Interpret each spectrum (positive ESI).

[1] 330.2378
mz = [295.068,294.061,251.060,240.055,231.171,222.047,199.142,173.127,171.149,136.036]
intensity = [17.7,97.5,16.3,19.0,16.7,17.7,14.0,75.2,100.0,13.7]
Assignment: Ion C16H32N3O4+, likely [M+H]+ of C16H31N3O4; structure open. A better scan would help confirm this. RT 3.1 min.
Possible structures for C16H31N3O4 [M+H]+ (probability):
  Val-Val-Ile, CCC(C)C(NC(=O)C(NC(=O)C(N)C(C)C)C(C)C)C(=O)O 32%
  other 68%
Peak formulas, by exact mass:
  171.149: C9H19N2O+ (loss of C7H13NO3)
  173.127: C8H17N2O2+ (loss of C8H15NO2)
  199.142: C10H19N2O2+ (loss of C6H13NO2)
  231.171: C11H23N2O3+ (loss of C5H9NO)

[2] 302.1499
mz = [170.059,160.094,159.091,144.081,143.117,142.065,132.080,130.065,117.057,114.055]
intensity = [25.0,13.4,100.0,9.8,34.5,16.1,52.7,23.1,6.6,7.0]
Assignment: Likely trp-pro, NC(Cc1c[nH]c2ccccc12)C(=O)N1CCCC1C(=O)O or a close isomer (C16H19N3O3, [M+H]+). RT 3.2 min.
Possible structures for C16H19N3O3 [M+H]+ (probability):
  trp-pro, NC(Cc1c[nH]c2ccccc12)C(=O)N1CCCC1C(=O)O 82%
  other 18%
Peak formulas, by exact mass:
  114.055: C5H8NO2+ (loss of C11H12N2O)
  130.065: C9H8N+ (loss of C7H12N2O3)
  132.080: C9H10N+ (loss of C7H10N2O3)
  142.065: C10H8N+ (loss of C6H12N2O3)
  143.117: C7H15N2O+ (loss of C9H5NO2)
  144.081: C10H10N+ (loss of C6H10N2O3)
  159.091: C10H11N2+ (loss of C6H9NO3)
  170.059: C11H8NO+ (loss of C5H12N2O2)

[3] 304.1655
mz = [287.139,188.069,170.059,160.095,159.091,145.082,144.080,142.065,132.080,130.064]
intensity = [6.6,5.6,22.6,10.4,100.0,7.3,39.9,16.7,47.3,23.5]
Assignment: Likely tryptophylvaline, CC(C)C(NC(=O)C(N)Cc1c[nH]c2ccccc12)C(=O)O or a close isomer (C16H21N3O3, [M+H]+). RT 2.8 min.
Possible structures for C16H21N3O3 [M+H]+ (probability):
  tryptophylvaline, CC(C)C(NC(=O)C(N)Cc1c[nH]c2ccccc12)C(=O)O 71%
  other 29%
Peak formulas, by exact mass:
  130.064: C9H8N+ (loss of C7H14N2O3)
  132.080: C9H10N+ (loss of C7H12N2O3)
  142.065: C10H8N+ (loss of C6H14N2O3)
  144.080: C10H10N+ (loss of C6H12N2O3)
  159.091: C10H11N2+ (loss of C6H11NO3)
  170.059: C11H8NO+ (loss of C5H14N2O2)
  188.069: C11H10NO2+ (loss of C5H12N2O)
  287.139: C16H19N2O3+ (loss of NH3)

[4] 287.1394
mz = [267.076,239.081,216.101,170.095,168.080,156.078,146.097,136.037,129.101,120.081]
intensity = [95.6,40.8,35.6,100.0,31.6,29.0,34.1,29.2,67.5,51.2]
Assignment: Ion C16H19N2O3+, likely [M+H]+ of C16H18N2O3; structure open. A better scan would help confirm this. RT 2.9 min.
Peak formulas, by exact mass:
  120.081: C8H10N+ (loss of C8H9NO3)
  129.101: C6H13N2O+ (loss of C10H6O2)
  136.037: C7H6NO2+ (loss of C9H13NO)
  146.097: C10H12N+ (loss of C6H7NO3)
  168.080: C12H10N+ (loss of C4H9NO3)
  170.095: C12H12N+ (loss of C4H7NO3)
  216.101: C13H14NO2+ (loss of C3H5NO)
  239.081: C14H11N2O2+ (loss of C2H8O)

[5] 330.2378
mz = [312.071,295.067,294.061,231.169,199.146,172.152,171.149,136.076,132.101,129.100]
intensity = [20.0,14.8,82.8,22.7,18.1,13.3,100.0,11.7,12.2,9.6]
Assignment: Ion C16H32N3O4+, likely [M+H]+ of C16H31N3O4; structure open. A better scan would help confirm this. RT 3.1 min.
Possible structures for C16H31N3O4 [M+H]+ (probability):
  Val-Val-Ile, CCC(C)C(NC(=O)C(NC(=O)C(N)C(C)C)C(C)C)C(=O)O 32%
  other 68%
Peak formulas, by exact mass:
  132.101: C6H14NO2+ (loss of C10H18N2O2)
  136.076: C8H10NO+ (loss of C8H22N2O3)
  171.149: C9H19N2O+ (loss of C7H13NO3)
  231.169: C11H23N2O3+ (loss of C5H9NO)

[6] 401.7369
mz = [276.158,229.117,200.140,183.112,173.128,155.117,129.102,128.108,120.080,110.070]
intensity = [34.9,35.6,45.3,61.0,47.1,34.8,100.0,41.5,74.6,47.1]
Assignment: No confident formula. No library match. RT 3.3 min.

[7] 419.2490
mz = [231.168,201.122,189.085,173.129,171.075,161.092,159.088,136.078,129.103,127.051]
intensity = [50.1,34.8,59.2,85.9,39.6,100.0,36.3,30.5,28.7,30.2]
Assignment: Ion C18H35N4O7+, likely [M+H]+ of C18H34N4O7; structure open. A better scan would help confirm this. RT 2.7 min.
Possible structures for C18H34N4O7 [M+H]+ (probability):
  CC(C)CC(NC(=O)C(NC(=O)C(NC(=O)C(N)CO)C(C)O)C(C)C)C(=O)O 18%
  CCC(C)C(NC(=O)C(NC(=O)C(NC(=O)C(N)CO)C(C)O)C(C)C)C(=O)O (in silico) 3%
  other 79%
Peak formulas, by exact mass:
  127.051: C5H7N2O2+
  129.103: C6H13N2O+
  159.088: C5H11N4O2+
  161.092: C6H13N2O3+
  171.075: C7H11N2O3+
  173.129: C8H17N2O2+
  189.085: C7H13N2O4+
  201.122: C9H17N2O3+
  231.168: C11H23N2O3+ (loss of C7H12N2O4)

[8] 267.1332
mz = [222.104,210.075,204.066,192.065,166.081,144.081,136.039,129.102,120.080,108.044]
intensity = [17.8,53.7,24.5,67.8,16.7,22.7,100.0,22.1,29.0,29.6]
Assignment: Candidate ion formulas, none certain: C13H19N2O4+, score 0.39. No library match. RT 3.1 min.

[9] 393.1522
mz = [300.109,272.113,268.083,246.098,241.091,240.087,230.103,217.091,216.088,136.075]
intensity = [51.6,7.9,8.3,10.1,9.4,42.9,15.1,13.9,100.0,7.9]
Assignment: [M+H]+ of C16H20N6O6; best candidate, uncertain: COC(=O)NC(C(=O)OC)C(O)Cc1c(C)nc2n(C)c3nc[nH]c3c(=O)n12. RT 3.1 min.
Possible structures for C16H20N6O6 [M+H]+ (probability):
  COC(=O)NC(C(=O)OC)C(O)Cc1c(C)nc2n(C)c3nc[nH]c3c(=O)n12 65%
  COC(=O)NC(CC(O)c1c(C)nc2n(C)c3nc[nH]c3c(=O)n12)C(=O)OC (in silico) 3%
  other 32%
Peak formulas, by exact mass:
  136.075: C8H10NO+
  300.109: C14H14N5O3+ (loss of C2H7NO3)

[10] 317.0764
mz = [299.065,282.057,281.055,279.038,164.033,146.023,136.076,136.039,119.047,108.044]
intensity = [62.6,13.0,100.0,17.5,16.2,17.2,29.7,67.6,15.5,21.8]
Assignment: Losses from the precursor: H2O to 299.065, 2 H2O to 281.055. Candidate ion formulas, none certain: C15H13N2O6+, score 0.86. The first would be C15H12N2O6 as [M+H]+. Under C15H13N2O6+: fragments: 299.065 C15H11N2O5+, 281.055 C15H9N2O4+, 164.033 C8H6NO3+, 136.039 C7H6NO2+, 119.047 C8H7O+, 108.044 C6H6NO+. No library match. RT 2.7 min.

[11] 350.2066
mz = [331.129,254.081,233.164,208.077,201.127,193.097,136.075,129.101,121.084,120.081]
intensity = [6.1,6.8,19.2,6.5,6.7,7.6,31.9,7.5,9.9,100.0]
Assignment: Tentatively Phe-Leu-Ala, CC(C)CC(NC(=O)C(N)Cc1ccccc1)C(=O)NC(C)C(=O)O or a related isomer (C18H27N3O4, [M+H]+). RT 2.9 min.
Possible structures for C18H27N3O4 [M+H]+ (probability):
  Phe-Ala-Ile, CCC(C)C(NC(=O)C(C)NC(=O)C(N)Cc1ccccc1)C(=O)O 21%
  Phe-Leu-Ala, CC(C)CC(NC(=O)C(N)Cc1ccccc1)C(=O)NC(C)C(=O)O 8%
  Phe-Ile-Ala, CCC(C)C(NC(=O)C(N)Cc1ccccc1)C(=O)NC(C)C(=O)O 7%
  Leu-Phe-Ala, CC(C)CC(N)C(=O)NC(Cc1ccccc1)C(=O)NC(C)C(=O)O 4%
  Phe-Ala-Leu, CC(C)CC(NC(=O)C(C)NC(=O)C(N)Cc1ccccc1)C(=O)O 3%
  other 57%
Peak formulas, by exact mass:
  120.081: C8H10N+
  129.101: C6H13N2O+
  136.075: C8H10NO+
  193.097: C10H13N2O2+ (loss of C8H15NO2)
  201.127: C14H17O+ (loss of C4H11N3O3)
  233.164: C14H21N2O+ (loss of C4H7NO3)

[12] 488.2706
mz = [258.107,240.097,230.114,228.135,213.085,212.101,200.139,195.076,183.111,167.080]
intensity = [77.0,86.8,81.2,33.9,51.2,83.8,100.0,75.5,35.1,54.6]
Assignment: Ion C21H38N5O8+, likely [M+H]+ of C21H37N5O8; structure open. A better scan would help confirm this. RT 2.8 min.
Peak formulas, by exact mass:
  167.080: C8H11N2O2+
  183.111: C9H15N2O2+
  195.076: C9H11N2O3+
  200.139: C9H18N3O2+
  212.101: C9H14N3O3+
  213.085: C9H13N2O4+
  230.114: C9H16N3O4+
  240.097: C10H14N3O4+
  258.107: C10H16N3O5+

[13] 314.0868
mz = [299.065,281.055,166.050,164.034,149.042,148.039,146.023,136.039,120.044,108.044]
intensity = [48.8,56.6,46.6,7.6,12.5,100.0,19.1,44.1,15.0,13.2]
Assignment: Candidate ion formulas, none certain: C13H16NO8+, score 0.90. The first would be C13H15NO8 as [M+H]+. Under C13H16NO8+: fragments: 166.050 C8H8NO3+, 164.034 C8H6NO3+, 148.039 C8H6NO2+, 136.039 C7H6NO2+, 120.044 C7H6NO+, 108.044 C6H6NO+. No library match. RT 3.0 min.

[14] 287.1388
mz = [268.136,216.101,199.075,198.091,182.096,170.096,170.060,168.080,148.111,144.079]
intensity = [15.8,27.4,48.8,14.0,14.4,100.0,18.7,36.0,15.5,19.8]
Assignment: Ion C16H19N2O3+, likely [M+H]+ of C16H18N2O3; structure open. RT 2.8 min.
Peak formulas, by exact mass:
  144.079: C10H10N+ (loss of C6H9NO3)
  148.111: C10H14N+ (loss of C6H5NO3)
  168.080: C12H10N+ (loss of C4H9NO3)
  170.060: C11H8NO+ (loss of C5H11NO2)
  170.096: C12H12N+ (loss of C4H7NO3)
  182.096: C13H12N+ (loss of C3H7NO3)
  198.091: C13H12NO+ (loss of C3H7NO2)
  199.075: C13H11O2+ (loss of C3H8N2O)
  216.101: C13H14NO2+ (loss of C3H5NO)

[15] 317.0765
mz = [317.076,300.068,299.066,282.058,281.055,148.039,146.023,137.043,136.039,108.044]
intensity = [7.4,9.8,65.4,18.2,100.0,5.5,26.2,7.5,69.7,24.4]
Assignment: Losses from the precursor: H2O to 299.066, 2 H2O to 281.055. Candidate ion formulas, none certain: C13H14N2NaO6+, score 0.11. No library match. RT 3.0 min.

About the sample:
Listed for the study as a whole: Homo sapiens, Rattus norvegicus
Acquired on: maXis
Preparation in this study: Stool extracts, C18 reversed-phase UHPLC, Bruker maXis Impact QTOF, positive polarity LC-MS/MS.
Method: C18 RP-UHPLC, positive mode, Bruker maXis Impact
Material: stool
Title: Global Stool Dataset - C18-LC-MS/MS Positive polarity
